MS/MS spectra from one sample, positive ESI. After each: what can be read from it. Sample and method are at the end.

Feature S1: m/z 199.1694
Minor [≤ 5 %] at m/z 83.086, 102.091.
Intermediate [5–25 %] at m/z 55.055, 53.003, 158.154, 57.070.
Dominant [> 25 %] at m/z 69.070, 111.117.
Low-mass fragments fit 111.117 C8H15+, 69.070 C5H9+, 55.055 C4H7+. Formula: undetermined. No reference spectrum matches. Retention time: 5.3 min.

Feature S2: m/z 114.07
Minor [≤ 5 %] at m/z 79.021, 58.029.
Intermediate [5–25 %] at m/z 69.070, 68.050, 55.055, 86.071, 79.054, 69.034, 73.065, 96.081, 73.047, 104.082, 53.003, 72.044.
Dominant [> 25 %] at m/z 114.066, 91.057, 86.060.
Formula: undetermined. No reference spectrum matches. Retention time: 5.3 min.

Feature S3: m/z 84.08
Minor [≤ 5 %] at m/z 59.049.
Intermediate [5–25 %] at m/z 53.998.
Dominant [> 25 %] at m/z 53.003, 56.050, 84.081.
Low-mass fragments fit 56.050 C3H6N+. Formula: undetermined. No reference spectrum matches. Retention time: 5.4 min.

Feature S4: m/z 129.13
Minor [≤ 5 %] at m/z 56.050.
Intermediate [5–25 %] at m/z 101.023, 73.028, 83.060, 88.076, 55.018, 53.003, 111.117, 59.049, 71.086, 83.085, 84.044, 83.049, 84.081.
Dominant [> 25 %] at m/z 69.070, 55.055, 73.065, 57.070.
Formula: undetermined. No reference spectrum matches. Retention time: 5.5 min.

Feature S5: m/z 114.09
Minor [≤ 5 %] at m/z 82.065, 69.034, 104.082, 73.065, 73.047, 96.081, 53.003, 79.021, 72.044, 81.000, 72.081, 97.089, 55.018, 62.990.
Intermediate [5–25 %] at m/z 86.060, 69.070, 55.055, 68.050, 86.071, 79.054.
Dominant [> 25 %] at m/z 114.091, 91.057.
Low-mass fragments fit 86.060 C4H8NO+, 69.070 C5H9+, 55.055 C4H7+. Formula: undetermined. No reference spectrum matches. Retention time: 5.5 min.

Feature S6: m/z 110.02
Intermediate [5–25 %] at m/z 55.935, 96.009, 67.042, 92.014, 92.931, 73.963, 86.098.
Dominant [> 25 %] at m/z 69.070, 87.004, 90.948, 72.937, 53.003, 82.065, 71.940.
Likely inorganic or metal-containing ion. This scan alone may not settle the call. Confidence 0.78. Retention time: 5.5 min.

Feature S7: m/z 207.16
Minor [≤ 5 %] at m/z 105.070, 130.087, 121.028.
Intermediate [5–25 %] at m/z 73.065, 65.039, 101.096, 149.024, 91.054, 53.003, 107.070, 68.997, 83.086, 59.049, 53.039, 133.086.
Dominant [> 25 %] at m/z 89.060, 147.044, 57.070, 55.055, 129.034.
Low-mass fragments fit 89.060 C4H9O2+, 73.065 C4H9O+, 57.070 C4H9+. Commonly read as 89.060 (polyethylene glycol unit), though other structures fit. Formula: undetermined. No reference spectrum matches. Retention time: 5.5 min.

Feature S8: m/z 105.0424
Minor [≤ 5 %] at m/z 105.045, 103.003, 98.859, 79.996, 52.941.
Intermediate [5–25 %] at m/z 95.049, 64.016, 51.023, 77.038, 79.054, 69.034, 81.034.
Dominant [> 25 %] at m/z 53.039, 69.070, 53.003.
Low-mass fragments fit 53.039 C4H5+, 51.023 C4H3+. Formula: undetermined. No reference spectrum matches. Retention time: 5.6 min.

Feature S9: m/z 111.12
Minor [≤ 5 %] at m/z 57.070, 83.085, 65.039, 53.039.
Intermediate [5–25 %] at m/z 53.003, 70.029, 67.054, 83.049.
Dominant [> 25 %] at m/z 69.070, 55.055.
Formula: undetermined. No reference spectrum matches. Retention time: 5.6 min.

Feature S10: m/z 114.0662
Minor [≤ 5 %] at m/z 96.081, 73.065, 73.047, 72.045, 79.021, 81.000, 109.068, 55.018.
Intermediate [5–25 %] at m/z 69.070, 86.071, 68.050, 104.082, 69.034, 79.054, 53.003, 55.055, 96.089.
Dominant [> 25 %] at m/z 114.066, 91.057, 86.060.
Low-mass fragments fit 86.071 C3H8N3+, 86.060 C4H8NO+, 69.070 C5H9+. Formula: undetermined. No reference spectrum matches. Retention time: 5.8 min.

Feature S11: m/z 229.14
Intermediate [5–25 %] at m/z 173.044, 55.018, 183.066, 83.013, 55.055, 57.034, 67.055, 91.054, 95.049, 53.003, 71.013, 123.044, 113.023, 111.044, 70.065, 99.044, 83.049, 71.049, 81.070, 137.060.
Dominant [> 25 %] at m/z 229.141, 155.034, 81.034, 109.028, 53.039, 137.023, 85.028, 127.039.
Formula: undetermined. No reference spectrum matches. Retention time: 5.8 min.

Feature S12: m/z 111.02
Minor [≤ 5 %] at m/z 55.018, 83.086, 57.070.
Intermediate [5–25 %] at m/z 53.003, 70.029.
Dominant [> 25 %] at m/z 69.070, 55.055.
Formula: undetermined. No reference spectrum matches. Retention time: 5.9 min.

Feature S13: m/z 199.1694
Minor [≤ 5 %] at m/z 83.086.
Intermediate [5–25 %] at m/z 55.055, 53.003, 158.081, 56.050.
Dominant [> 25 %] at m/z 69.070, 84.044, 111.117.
Low-mass fragments fit 111.117 C8H15+, 69.070 C5H9+, 55.055 C4H7+. Formula: undetermined. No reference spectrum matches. Retention time: 5.9 min.

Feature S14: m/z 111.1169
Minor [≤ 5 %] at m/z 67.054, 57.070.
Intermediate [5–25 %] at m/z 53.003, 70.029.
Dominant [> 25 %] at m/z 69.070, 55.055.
Low-mass fragments fit 69.070 C5H9+, 55.055 C4H7+. Formula: undetermined. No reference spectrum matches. Retention time: 6.0 min.

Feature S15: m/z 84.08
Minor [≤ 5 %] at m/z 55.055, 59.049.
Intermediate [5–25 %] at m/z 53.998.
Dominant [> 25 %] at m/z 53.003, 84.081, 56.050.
Low-mass fragments fit 56.050 C3H6N+. Formula: undetermined. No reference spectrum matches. Retention time: 6.0 min.

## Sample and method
Mass spectrometer: Q Exactive
Run type: standard
Method: MS/MS fragmentation, positive mode
Material: metabolite standard mixture 2 (amino acids, organic acids, sugars, lactones, carnitine, choline)
Data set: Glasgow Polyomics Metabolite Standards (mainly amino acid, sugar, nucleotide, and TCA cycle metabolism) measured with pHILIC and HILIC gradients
